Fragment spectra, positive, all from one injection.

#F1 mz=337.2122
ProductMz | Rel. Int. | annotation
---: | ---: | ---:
337.2152 | 100 | C18H29N2O4+ precursor
305.0824 | 15 | 
292.1193 | 11 | 
291.1725 | 12 | C16H23N2O3+ loss of C2H6O
291.1375 | 16 | 
192.1027 | 36 | C11H14NO2+
178.0870 | 30 | C10H12NO2+
166.0868 | 21 | C9H12NO2+
144.1028 | 10 | C7H14NO2+
142.0867 | 11 | C7H12NO2+
136.0764 | 26 | C8H10NO+
132.1022 | 26 | C6H14NO2+
120.0811 | 40 | C8H10N+
110.0607 | 86 | C6H8NO+
105.0706 | 14 | C8H9+
86.0972 | 47 | C5H12N+
72.0816 | 16 | C4H10N+
70.0659 | 33 | C4H8N+
Result: Ion formula probably C18H29N2O4+. Estimated probability 0.72. tR 8.9 min.

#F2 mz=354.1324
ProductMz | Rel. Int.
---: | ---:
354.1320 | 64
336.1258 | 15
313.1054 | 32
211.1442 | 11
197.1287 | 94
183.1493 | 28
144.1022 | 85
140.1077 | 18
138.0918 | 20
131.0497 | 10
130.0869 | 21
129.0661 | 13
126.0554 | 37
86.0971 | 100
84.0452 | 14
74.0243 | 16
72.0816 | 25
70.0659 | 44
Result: Ranked ion formulas (unconfirmed): C12H24N3O7S+ 0.81. Top candidate: [M+H]+ of C12H23N3O7S. Assuming C12H24N3O7S+: fragments: 211.1442 C11H19N2O2+, 197.1287 C10H17N2O2+, 183.1493 C10H19N2O+, 144.1022 C7H14NO2+, 140.1077 C8H14NO+, 138.0918 C8H12NO+, 131.0497 C9H7O+, 130.0869 C6H12NO2+, 129.0661 C5H9N2O2+, 126.0554 C6H8NO2+, 86.0971 C5H12N+, 84.0452 C4H6NO+, 74.0243 C2H4NO2+, 72.0816 C4H10N+, 70.0659 C4H8N+. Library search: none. tR 8.9 min.

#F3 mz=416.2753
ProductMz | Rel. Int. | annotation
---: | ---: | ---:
269.1115 | 6 | 
257.1866 | 13 | C13H25N2O3+
254.0811 | 3 | 
245.1864 | 3 | 
230.1394 | 7 | C11H20NO4+
227.0712 | 3 | 
144.1024 | 100 | C7H14NO2+
86.0971 | 30 | C5H12N+
81.0341 | 3 | 
72.0815 | 4 | C4H10N+
70.0659 | 8 | C4H8N+
Result: Likely formula C20H37N3O6 ([M+H]+, ion C20H38N3O6+). Estimated probability 0.89. tR 8.9 min.

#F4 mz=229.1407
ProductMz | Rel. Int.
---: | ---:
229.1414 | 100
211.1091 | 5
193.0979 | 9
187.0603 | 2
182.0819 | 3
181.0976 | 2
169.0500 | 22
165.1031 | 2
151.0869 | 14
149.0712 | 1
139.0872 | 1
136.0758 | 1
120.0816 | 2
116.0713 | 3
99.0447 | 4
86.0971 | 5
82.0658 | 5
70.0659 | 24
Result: Formula: undetermined. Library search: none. tR 8.9 min.

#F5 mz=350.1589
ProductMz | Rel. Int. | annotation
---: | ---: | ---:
333.1048 | 22 | 
332.2249 | 35 | 
332.1113 | 30 | 
304.2025 | 96 | 
304.1198 | 67 | C16H18NO5+ loss of C2H6O
292.2022 | 20 | 
286.1088 | 30 | C16H16NO4+ loss of C2H8O2
258.1129 | 40 | C15H16NO3+ loss of C3H8O3
230.1190 | 18 | C14H16NO2+
221.0447 | 27 | C11H9O5+
220.0977 | 24 | C12H14NO3+
200.1080 | 27 | C13H14NO+
188.1075 | 22 | C12H14NO+
177.0554 | 27 | C10H9O3+
120.0814 | 17 | C8H10N+
86.0973 | 40 | C5H12N+
84.0815 | 100 | C5H10N+
70.0660 | 25 | C4H8N+
Result: Ion formula probably C18H24NO6+. Estimated probability 0.57. tR 8.9 min.

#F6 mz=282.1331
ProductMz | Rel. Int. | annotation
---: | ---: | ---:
265.1547 | 27 | 
264.1596 | 36 | 
264.1232 | 100 | C14H18NO4+ loss of H2O
236.1296 | 43 | C13H18NO3+ loss of CH2O2
212.0934 | 39 | C10H14NO4+ loss of C4H6O
194.1181 | 43 | C11H16NO2+ loss of C3H4O3
184.0977 | 34 | C9H14NO3+ loss of C5H6O2
167.0822 | 31 | 
166.0865 | 27 | C9H12NO2+
156.0767 | 25 | 
152.0710 | 42 | C8H10NO2+
138.0920 | 82 | C8H12NO+
126.0556 | 41 | C6H8NO2+
124.0759 | 31 | C7H10NO+
116.0715 | 35 | C5H10NO2+
109.0290 | 36 | C6H5O2+
86.0971 | 40 | C5H12N+
72.0816 | 65 | C4H10N+
Result: Ion formula probably C14H20NO5+. Estimated probability 0.85. tR 8.9 min.

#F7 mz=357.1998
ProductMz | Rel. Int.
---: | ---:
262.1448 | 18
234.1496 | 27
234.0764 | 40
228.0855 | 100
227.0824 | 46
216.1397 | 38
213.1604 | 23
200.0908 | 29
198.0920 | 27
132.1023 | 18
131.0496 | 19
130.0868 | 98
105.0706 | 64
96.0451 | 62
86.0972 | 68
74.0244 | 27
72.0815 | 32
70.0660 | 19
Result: By mass alone: 132.1023 C6H14NO2+, 130.0868 C6H12NO2+, 105.0706 C8H9+, 96.0451 C5H6NO+, 86.0972 C5H12N+, 74.0244 C2H4NO2+, 72.0815 C4H10N+, 70.0660 C4H8N+. Formula: undetermined. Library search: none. tR 8.9 min.

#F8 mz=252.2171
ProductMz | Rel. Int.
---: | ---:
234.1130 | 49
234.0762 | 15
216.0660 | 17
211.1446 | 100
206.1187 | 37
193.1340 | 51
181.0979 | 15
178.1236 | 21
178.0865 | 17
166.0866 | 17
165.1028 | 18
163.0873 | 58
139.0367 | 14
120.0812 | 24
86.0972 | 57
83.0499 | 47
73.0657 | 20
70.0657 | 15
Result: Formula: undetermined. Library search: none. tR 8.9 min.

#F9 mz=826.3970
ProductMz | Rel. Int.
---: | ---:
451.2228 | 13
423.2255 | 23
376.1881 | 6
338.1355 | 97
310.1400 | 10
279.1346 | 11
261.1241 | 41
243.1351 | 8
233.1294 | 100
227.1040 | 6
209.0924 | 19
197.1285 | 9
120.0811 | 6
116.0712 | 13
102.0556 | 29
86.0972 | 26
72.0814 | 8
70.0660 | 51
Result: By mass alone: 120.0811 C8H10N+, 116.0712 C5H10NO2+, 102.0556 C4H8NO2+, 86.0972 C5H12N+, 72.0814 C4H10N+, 70.0660 C4H8N+. Formula: undetermined. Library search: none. tR 8.9 min.

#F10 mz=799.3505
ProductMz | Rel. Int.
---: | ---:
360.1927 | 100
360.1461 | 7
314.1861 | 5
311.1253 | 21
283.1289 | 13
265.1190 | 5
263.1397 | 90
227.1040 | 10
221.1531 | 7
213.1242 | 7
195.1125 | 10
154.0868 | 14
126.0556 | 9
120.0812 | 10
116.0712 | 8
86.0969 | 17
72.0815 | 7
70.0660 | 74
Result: By mass alone: 154.0868 C8H12NO2+, 126.0556 C6H8NO2+, 120.0812 C8H10N+, 116.0712 C5H10NO2+, 86.0969 C5H12N+, 72.0815 C4H10N+, 70.0660 C4H8N+. Formula: undetermined. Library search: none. tR 8.9 min.

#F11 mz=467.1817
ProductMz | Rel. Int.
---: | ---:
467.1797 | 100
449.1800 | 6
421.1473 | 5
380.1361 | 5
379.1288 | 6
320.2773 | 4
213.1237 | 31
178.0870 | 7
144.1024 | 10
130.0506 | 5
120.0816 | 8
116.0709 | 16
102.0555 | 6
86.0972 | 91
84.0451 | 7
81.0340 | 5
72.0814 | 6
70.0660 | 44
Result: By mass alone: 144.1024 C7H14NO2+, 130.0506 C5H8NO3+, 120.0816 C8H10N+, 116.0709 C5H10NO2+, 102.0555 C4H8NO2+, 86.0972 C5H12N+, 84.0451 C4H6NO+, 81.0340 C5H5O+, 72.0814 C4H10N+, 70.0660 C4H8N+. Ranked ion formulas (unconfirmed): C25H27N2O7+ 0.23. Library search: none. tR 8.9 min.

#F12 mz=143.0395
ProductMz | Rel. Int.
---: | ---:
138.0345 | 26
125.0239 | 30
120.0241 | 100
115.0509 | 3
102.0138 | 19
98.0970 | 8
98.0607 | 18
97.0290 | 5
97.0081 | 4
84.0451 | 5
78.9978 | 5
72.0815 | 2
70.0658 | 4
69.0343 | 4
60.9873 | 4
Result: By mass alone: 98.0607 C5H8NO+. Formula: undetermined. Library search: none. tR 8.9 min.

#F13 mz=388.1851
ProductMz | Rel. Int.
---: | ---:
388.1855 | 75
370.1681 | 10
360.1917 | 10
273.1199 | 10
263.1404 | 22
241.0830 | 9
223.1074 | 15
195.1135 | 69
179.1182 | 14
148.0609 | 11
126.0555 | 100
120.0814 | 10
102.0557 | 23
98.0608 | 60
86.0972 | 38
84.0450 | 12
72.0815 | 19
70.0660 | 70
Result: By mass alone: 126.0555 C6H8NO2+, 120.0814 C8H10N+, 102.0557 C4H8NO2+, 98.0608 C5H8NO+, 86.0972 C5H12N+, 84.0450 C4H6NO+, 72.0815 C4H10N+, 70.0660 C4H8N+. Formula: undetermined. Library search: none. tR 8.9 min.

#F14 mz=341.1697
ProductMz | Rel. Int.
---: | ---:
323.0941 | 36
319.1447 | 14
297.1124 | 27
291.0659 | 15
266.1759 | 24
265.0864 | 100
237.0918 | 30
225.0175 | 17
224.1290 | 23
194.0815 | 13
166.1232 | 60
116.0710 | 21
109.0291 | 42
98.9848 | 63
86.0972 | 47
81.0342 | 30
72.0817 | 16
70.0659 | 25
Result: By mass alone: 166.1232 C10H16NO+, 116.0710 C5H10NO2+, 109.0291 C6H5O2+, 86.0972 C5H12N+, 81.0342 C5H5O+, 70.0659 C4H8N+. Formula: undetermined. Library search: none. tR 8.9 min.

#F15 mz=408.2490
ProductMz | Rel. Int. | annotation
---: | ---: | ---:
408.2518 | 100 | C21H34N3O5+ precursor
295.1664 | 15 | C15H23N2O4+
277.1565 | 7 | C15H21N2O3+
249.1602 | 63 | C14H21N2O2+
215.1405 | 4 | C10H19N2O3+
211.1447 | 21 | C11H19N2O2+
182.1187 | 11 | C10H16NO2+
178.0869 | 7 | C10H12NO2+
154.1231 | 33 | C9H16NO+
132.1023 | 5 | C6H14NO2+
120.0811 | 5 | C8H10N+
102.0560 | 4 | C4H8NO2+
96.0451 | 38 | C5H6NO+
86.0972 | 18 | C5H12N+
83.0500 | 4 | C5H7O+
81.0342 | 4 | C5H5O+
72.0816 | 26 | C4H10N+
70.0659 | 7 | C4H8N+
Result: Likely formula C21H33N3O5 ([M+H]+, ion C21H34N3O5+). Estimated probability 0.82. tR 8.9 min.

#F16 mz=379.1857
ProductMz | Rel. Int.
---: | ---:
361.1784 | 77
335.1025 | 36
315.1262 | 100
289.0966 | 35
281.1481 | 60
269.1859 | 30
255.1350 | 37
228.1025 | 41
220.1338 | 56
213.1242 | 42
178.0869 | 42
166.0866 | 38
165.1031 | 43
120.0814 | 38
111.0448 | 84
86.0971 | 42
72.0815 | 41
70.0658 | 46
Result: By mass alone: 165.1031 C9H13N2O+, 120.0814 C8H10N+, 111.0448 C6H7O2+, 86.0971 C5H12N+, 72.0815 C4H10N+, 70.0658 C4H8N+. Formula: undetermined. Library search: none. tR 8.9 min.

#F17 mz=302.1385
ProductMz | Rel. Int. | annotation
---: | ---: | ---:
302.1405 | 32 | C17H20NO4+ precursor
284.0923 | 22 | 
260.0927 | 13 | C14H14NO4+ loss of C3H6
256.0952 | 19 | 
254.0815 | 9 | C15H12NO3+ loss of C2H8O
242.0827 | 7 | C14H12NO3+ loss of C3H8O
228.1027 | 6 | C14H14NO2+ loss of C3H6O2
218.0822 | 7 | C12H12NO3+ loss of C5H8O
194.0817 | 6 | C10H12NO3+
158.1180 | 100 | 
148.0762 | 6 | C9H10NO+
144.1023 | 69 | C7H14NO2+
132.1024 | 15 | C6H14NO2+
118.0868 | 15 | C5H12NO2+
86.0971 | 37 | C5H12N+
81.0343 | 6 | C5H5O+
72.0816 | 27 | C4H10N+
70.0659 | 9 | C4H8N+
Result: Ion formula probably C17H20NO4+. Estimated probability 0.81. tR 8.9 min.

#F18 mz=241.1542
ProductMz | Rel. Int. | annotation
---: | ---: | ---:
241.1559 | 87 | C12H21N2O3+ precursor
223.1099 | 31 | 
213.1601 | 19 | C11H21N2O2+ loss of CO
199.1083 | 17 | C9H15N2O3+ loss of C3H6
196.1332 | 15 | C11H18NO2+ loss of CH3NO
196.0973 | 16 | C10H14NO3+ loss of C2H7N
195.1499 | 23 | C11H19N2O+ loss of CH2O2
195.1143 | 21 | C10H15N2O2+ loss of C2H6O
181.0992 | 22 | 
177.1034 | 21 | C10H13N2O+ loss of C2H8O2
163.0872 | 26 | C9H11N2O+ loss of C3H10O2
135.0922 | 19 | C8H11N2+
130.0504 | 20 | C5H8NO3+
86.0972 | 100 | C5H12N+
84.0452 | 29 | C4H6NO+
81.0340 | 14 | C5H5O+
72.0816 | 63 | C4H10N+
70.0660 | 21 | C4H8N+
Result: Ion formula probably C12H21N2O3+. Class: Carboxylic acids and derivatives. Estimated probability 0.89. tR 8.9 min.

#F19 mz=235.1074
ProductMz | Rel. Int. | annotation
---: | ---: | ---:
235.1096 | 100 | C12H15N2O3+ precursor
218.0815 | 19 | C12H12NO3+ loss of NH3
217.0980 | 36 | C12H13N2O2+ loss of H2O
217.0495 | 57 | 
190.0861 | 19 | 
190.0506 | 11 | C10H8NO3+ loss of C2H7N
189.0551 | 32 | C11H9O3+ loss of CH6N2
177.0539 | 11 | 
176.0496 | 9 | 
176.0137 | 9 | 
175.0872 | 14 | C10H11N2O+ loss of C2H4O2
175.0734 | 9 | 
167.0534 | 11 | 
161.0596 | 9 | C10H9O2+ loss of C2H6N2O
120.0809 | 13 | C8H10N+
86.0607 | 10 | C4H8NO+
81.0340 | 9 | C5H5O+
60.0452 | 10 | C2H6NO+
Result: Ion formula probably C12H15N2O3+. Estimated probability 0.84. tR 8.9 min.

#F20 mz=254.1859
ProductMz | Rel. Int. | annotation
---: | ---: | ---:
237.1244 | 64 | 
236.0380 | 53 | 
227.1191 | 20 | 
227.0708 | 38 | 
213.1604 | 100 | C11H21N2O2+ loss of C2H3N
195.1133 | 52 | C10H15N2O2+ loss of C3H9N
185.1655 | 31 | C10H21N2O+ loss of C3H3NO
183.0811 | 13 | 
177.1030 | 77 | C10H13N2O+ loss of C3H11NO
165.1029 | 10 | C9H13N2O+ loss of C4H11NO
165.0701 | 15 | 
140.1441 | 11 | C9H18N+
140.0348 | 12 | 
135.0919 | 11 | C8H11N2+
110.0607 | 11 | C6H8NO+
88.0764 | 11 | C4H10NO+
86.0972 | 42 | C5H12N+
72.0815 | 21 | C4H10N+
Result: Ion formula probably C13H24N3O2+. Estimated probability 0.55. tR 8.9 min.

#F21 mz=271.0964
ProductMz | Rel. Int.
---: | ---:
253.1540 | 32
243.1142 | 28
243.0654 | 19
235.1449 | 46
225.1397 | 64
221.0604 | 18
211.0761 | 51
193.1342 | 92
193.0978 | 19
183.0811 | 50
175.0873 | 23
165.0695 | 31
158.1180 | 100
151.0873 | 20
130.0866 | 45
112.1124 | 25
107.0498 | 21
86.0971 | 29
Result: Neutral losses: C2H4 to 243.0654, C2H4O2 to 211.0761. By mass alone: 151.0873 C8H11N2O+, 130.0866 C6H12NO2+, 112.1124 C7H14N+, 107.0498 C7H7O+, 86.0971 C5H12N+. Formula: undetermined. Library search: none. tR 8.9 min.

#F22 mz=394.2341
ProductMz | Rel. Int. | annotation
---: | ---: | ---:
394.2355 | 100 | C20H32N3O5+ precursor
376.1813 | 18 | 
281.1510 | 17 | C14H21N2O4+
263.1397 | 10 | C14H19N2O3+
244.0976 | 9 | 
235.1453 | 50 | C13H19N2O2+
183.1130 | 21 | C9H15N2O2+
178.0866 | 17 | C10H12NO2+
168.1023 | 20 | C9H14NO2+
140.1072 | 35 | C8H14NO+
132.1025 | 13 | C6H14NO2+
120.0813 | 15 | C8H10N+
97.0654 | 9 | C6H9O+
96.0450 | 50 | C5H6NO+
86.0972 | 43 | C5H12N+
81.0342 | 13 | C5H5O+
72.0817 | 44 | C4H10N+
70.0659 | 18 | C4H8N+
Result: Likely formula C20H31N3O5 ([M+H]+, ion C20H32N3O5+). Estimated probability 0.81. tR 8.9 min.

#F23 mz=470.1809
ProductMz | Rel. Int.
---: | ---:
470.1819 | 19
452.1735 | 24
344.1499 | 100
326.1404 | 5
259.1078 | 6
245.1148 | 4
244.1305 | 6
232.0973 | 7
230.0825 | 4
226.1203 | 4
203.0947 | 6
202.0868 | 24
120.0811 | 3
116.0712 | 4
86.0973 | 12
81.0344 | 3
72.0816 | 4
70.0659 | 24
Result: Neutral losses: H2O to 452.1735. By mass alone: 86.0973 C5H12N+, 70.0659 C4H8N+. Formula: undetermined. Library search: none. tR 8.9 min.

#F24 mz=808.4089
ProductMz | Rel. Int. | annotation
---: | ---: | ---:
552.2697 | 6 | C25H38N5O9+
467.1791 | 21 | 
451.2186 | 7 | C20H35O11+
338.1339 | 8 | 
322.1772 | 19 | C16H24N3O4+
312.1934 | 19 | 
259.0929 | 20 | C10H15N2O6+
245.1136 | 73 | C10H17N2O5+
241.0816 | 9 | 
229.1550 | 7 | C11H21N2O3+
227.1034 | 81 | C10H15N2O4+
211.1442 | 7 | C11H19N2O2+
199.1080 | 13 | C9H15N2O3+
183.1498 | 42 | C10H19N2O+
116.0706 | 10 | C5H10NO2+
102.0554 | 6 | C4H8NO2+
86.0973 | 25 | C5H12N+
70.0659 | 100 | C4H8N+
Result: Likely formula C37H57N7O13 ([M+H]+, ion C37H58N7O13+). Estimated probability 0.87. tR 8.9 min.

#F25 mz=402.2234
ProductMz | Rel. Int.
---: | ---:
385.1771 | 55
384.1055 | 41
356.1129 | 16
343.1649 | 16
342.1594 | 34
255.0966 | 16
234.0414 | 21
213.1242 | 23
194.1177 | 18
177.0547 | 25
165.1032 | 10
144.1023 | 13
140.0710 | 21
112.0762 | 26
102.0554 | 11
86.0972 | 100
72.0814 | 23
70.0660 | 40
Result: By mass alone: 165.1032 C9H13N2O+, 144.1023 C7H14NO2+, 140.0710 C7H10NO2+, 112.0762 C6H10NO+, 102.0554 C4H8NO2+, 86.0972 C5H12N+, 72.0814 C4H10N+, 70.0660 C4H8N+. Formula: undetermined. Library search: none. tR 8.9 min.

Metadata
Source given for the study: cereal vinegar sediment (food)
Instrument: Q Exactive HF-X
Study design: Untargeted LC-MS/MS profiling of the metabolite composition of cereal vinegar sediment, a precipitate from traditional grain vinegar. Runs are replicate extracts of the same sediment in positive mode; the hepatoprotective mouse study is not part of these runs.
Method: positive mode, HSS T3, Q Exactive HF-X
Material: cereal vinegar sediment
Extract: 80% methanol
Dataset: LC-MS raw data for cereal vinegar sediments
Tags: cereal vinegar sediment, LC-MS
